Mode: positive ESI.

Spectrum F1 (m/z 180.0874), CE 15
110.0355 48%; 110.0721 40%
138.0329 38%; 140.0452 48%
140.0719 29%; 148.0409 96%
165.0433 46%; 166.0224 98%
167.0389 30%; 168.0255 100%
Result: Tentative composition C7H10N5O+. A better scan would help confirm this. Some main peaks are unassigned, so the spectrum may be mixed. RT 81 s.

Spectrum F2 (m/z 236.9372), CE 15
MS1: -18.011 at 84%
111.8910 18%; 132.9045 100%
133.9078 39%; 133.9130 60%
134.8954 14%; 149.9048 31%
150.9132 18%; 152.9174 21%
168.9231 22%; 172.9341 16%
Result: Likely inorganic or metal-containing ion. A better scan would help confirm this. RT 8 s.

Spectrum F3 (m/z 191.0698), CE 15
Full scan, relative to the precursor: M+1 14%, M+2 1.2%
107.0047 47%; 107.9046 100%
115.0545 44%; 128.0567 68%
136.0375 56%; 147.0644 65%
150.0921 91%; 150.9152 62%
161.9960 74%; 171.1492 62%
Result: Ion formula C11H11O3+; adduct and structure open. A better scan would help confirm this. Some main peaks are unassigned, so the spectrum may be mixed. RT 175 s.

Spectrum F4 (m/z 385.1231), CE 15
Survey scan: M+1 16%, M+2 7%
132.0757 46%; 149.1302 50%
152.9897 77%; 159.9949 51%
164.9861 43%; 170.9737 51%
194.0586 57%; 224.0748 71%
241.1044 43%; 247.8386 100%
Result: Tentative composition C19H22NaO7+. Another ion of the same compound would help confirm this. Some main peaks are unassigned, so the spectrum may be mixed. RT 267 s.

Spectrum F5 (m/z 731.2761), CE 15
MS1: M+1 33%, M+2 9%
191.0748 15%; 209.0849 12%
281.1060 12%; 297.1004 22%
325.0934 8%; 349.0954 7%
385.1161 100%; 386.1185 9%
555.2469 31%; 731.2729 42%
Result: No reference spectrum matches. Tentative formulas, best first: C39H44N2O10P+ (score 0.08, explains 100%). Losses from the precursor: C6H8O6 to 555.2469. RT 280 s.

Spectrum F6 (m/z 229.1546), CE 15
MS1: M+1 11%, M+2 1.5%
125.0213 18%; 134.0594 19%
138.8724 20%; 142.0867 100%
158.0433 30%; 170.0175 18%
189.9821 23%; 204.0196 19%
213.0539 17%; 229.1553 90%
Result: Ion formula C11H21N2O3+; adduct and structure open. A better scan would help confirm this. Some main peaks are unassigned, so the spectrum may be mixed. RT 100 s.

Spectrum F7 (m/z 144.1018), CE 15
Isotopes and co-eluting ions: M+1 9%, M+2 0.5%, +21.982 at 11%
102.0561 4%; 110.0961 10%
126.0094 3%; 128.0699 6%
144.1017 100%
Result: Ion formula C7H14NO2+; adduct and structure open. RT 74 s.

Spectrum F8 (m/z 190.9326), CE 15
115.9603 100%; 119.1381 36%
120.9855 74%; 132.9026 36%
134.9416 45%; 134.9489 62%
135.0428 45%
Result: Likely inorganic or metal-containing ion. A better scan would help confirm this. RT 27 s.

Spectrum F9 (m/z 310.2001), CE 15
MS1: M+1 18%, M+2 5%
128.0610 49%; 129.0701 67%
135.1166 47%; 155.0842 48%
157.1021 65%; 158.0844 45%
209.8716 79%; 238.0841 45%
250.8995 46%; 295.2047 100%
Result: Tentative composition C17H28NO4+. A better scan would help confirm this. Some main peaks are unassigned, so the spectrum may be mixed. RT 353 s.

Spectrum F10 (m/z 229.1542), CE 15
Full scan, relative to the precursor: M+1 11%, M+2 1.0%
114.0550 5% "C5H8NO2+ (C6H13NO lost)"; 114.0911 4% "C6H12NO+ (C5H9NO2 lost)"
124.0756 11% "C7H10NO+ (C4H11NO2 lost)"; 133.9118 3%
142.0856 53% "C7H12NO2+ (C4H9NO lost)"; 143.0882 5%
161.9988 3%; 169.0484 3%
172.9285 9%; 229.1538 100% "precursor"
Result: Tentative composition C11H21N2O3+. RT 82 s.

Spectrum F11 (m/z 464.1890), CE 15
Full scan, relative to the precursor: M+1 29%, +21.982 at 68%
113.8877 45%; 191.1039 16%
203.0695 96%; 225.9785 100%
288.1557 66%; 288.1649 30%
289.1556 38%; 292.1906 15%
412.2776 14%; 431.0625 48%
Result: Ion formula C23H30NO9+; adduct and structure open. A better scan would help confirm this. Some main peaks are unassigned, so the spectrum may be mixed. RT 385 s.

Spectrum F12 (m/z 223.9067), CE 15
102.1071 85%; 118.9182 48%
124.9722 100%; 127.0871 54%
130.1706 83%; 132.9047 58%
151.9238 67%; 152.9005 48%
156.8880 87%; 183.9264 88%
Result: Likely inorganic or metal-containing ion. A better scan would help confirm this. RT 32 s.

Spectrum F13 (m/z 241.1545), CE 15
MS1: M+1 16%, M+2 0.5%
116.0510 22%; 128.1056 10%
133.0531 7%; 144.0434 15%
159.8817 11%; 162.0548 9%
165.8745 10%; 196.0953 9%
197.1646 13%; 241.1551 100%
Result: Tentative composition C12H21N2O3+. A better scan would help confirm this. RT 92 s.

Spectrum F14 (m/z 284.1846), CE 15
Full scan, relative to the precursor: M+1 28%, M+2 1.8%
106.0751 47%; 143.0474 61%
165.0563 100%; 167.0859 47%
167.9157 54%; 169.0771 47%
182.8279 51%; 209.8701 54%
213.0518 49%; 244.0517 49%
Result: Tentative composition C15H26NO4+. A better scan would help confirm this. Some main peaks are unassigned, so the spectrum may be mixed. RT 219 s.

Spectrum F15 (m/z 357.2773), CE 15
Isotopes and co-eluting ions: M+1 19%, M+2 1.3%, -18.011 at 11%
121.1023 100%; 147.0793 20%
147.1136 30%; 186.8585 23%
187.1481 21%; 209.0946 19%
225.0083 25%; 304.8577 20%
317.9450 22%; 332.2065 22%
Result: Ion formula C24H37O2+; adduct and structure open. A better scan would help confirm this. Some main peaks are unassigned, so the spectrum may be mixed. RT 446 s.

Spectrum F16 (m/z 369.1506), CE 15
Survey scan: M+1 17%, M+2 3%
107.0840 10%; 137.0291 9%
193.1207 80% "C10H18NaO2+ (C6H8O6 lost)"; 194.1217 12%
217.0319 12% "C6H10NaO7+ (C10H16O lost)"; 218.0205 11%
218.0368 10%; 260.2354 13%
284.2886 9%; 369.1503 100% "precursor"
Result: Tentative composition C16H26NaO8+. A better scan would help confirm this. RT 296 s.

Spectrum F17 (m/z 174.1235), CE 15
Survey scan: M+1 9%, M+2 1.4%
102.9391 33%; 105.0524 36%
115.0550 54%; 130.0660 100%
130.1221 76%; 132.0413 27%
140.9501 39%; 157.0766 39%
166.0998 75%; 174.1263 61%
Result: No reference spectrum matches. No formula scored well. RT 88 s.

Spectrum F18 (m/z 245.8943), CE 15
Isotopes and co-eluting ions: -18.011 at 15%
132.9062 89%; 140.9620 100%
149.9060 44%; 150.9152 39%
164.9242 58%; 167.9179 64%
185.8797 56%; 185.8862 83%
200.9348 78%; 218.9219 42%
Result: Likely inorganic or metal-containing ion. A better scan would help confirm this. RT 28 s.

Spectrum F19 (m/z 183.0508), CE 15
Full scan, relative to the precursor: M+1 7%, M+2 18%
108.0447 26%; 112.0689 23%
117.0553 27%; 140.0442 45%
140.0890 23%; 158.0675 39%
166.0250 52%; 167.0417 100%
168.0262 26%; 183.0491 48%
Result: Tentative composition C6H7N4O3+. Some main peaks are unassigned, so the spectrum may be mixed. RT 84 s.

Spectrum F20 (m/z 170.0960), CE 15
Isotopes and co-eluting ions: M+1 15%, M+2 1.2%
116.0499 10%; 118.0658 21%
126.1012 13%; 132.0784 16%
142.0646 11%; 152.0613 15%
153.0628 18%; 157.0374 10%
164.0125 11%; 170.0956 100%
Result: Tentative composition C12H12N+. RT 567 s.

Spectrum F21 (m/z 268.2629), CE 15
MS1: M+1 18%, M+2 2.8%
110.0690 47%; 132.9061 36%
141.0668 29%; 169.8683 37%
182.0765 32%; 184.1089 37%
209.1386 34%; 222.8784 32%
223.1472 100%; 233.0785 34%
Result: Tentative composition C17H34NO+. May be an in-source fragment. Some main peaks are unassigned, so the spectrum may be mixed. RT 478 s.

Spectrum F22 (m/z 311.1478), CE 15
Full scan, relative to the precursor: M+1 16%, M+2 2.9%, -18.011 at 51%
105.0704 93% "C8H9+"; 107.0855 100% "C8H11+"
117.0703 37% "C9H9+ (C7H14O6 lost)"; 119.0854 32% "C9H11+ (C7H12O6 lost)"
131.0865 32% "C10H11+ (C6H12O6 lost)"; 143.0843 30% "C11H11+ (C5H12O6 lost)"
145.1005 46% "C11H13+ (C5H10O6 lost)"; 157.1007 28% "C12H13+ (C4H10O6 lost)"
229.1219 27% "C15H17O2+ (CH6O4 lost)"; 247.1316 36% "C15H19O3+ (CH2O2 + H2O lost)"
Result: Likely formula C16H22O6 ([M+H]+, ion C16H23O6+). RT 280 s.

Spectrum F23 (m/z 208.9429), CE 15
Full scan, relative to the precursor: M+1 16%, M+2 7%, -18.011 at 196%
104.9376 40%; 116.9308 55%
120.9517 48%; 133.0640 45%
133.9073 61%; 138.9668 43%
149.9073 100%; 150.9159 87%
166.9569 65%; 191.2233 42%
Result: Likely inorganic or metal-containing ion. A better scan would help confirm this. RT 15 s.

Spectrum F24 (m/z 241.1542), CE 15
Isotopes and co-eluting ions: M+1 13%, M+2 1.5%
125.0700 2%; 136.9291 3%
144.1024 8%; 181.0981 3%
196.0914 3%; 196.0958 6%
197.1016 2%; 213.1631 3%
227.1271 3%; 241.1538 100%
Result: Tentative composition C12H21N2O3+. A better scan would help confirm this. RT 75 s.

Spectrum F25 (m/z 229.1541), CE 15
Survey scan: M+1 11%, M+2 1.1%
132.0631 6%; 140.0719 10% "C7H10NO2+ (C4H11NO lost)"
141.1000 7%; 142.0858 100% "C7H12NO2+ (C4H9NO lost)"
143.0905 6%; 156.0812 9%
165.9302 8%; 170.0123 8%
184.0706 17%; 229.1538 73% "precursor"
Result: [M]+ of C11H21N2O3; best candidate, uncertain: Tmap, CC(C(=O)N1CCCC1C(=O)[O-])[N+](C)(C)C. A better scan would help confirm this. RT 52 s.
Structure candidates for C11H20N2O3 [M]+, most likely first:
  63% Tmap, CC(C(=O)N1CCCC1C(=O)[O-])[N+](C)(C)C
  37% not listed

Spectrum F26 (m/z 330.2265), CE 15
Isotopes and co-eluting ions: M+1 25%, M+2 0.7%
105.0702 58% "C8H9+"; 107.0856 100% "C8H11+"
108.0893 25%; 119.0850 26% "C9H11+"
133.1031 35%; 141.0678 25%
142.0777 22%; 153.0670 23%
156.0887 18%; 185.1338 24% "C14H17+ (C3H15NO5 lost)"
Result: Tentative composition C17H32NO5+. RT 278 s.
Structure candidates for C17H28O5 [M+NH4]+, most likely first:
  12% CC(=O)OC1C(C(C)(C)O)CCC2(C)OC2CCC2(C)OC12
  4% CC(=O)OC1C(C(C)C)CC(O)C2(C)OC2CCC2(C)OC12
  84% not listed

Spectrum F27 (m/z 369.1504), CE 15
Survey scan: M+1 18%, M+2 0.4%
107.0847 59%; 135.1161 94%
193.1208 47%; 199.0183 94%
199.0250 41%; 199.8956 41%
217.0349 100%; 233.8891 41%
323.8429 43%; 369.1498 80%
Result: Tentative composition C16H26NaO8+. A better scan would help confirm this. Some main peaks are unassigned, so the spectrum may be mixed. RT 240 s.

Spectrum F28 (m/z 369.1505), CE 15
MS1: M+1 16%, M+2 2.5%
121.0627 4% "C6H10NaO+"; 156.8098 3%
175.1486 3% "C13H19+ (C3H7NaO8 lost)"; 181.0110 4% "C6H6NaO5+ (C10H20O3 lost)"
192.9512 3%; 193.1197 46% "C10H18NaO2+ (C6H8O6 lost)"
199.0211 11% "C6H8NaO6+ (C10H18O2 lost)"; 200.9201 2%
314.1638 3%; 369.1492 100% "precursor"
Result: Tentative composition C16H26NaO8+. RT 276 s.

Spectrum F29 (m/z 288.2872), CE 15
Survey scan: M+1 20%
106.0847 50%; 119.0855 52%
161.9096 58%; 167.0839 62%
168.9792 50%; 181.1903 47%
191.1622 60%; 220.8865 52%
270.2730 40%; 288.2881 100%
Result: Tentative composition C17H38NO2+. A better scan would help confirm this. Some main peaks are unassigned, so the spectrum may be mixed. RT 454 s.

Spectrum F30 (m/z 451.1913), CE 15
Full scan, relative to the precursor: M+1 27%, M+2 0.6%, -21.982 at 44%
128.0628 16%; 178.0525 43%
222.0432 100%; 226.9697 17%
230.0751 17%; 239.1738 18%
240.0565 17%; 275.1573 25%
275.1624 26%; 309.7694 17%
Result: Ion formula C21H32NaO9+; adduct and structure open. A better scan would help confirm this. RT 169 s.

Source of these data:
Instrument: Waters SYNAPT G2-S
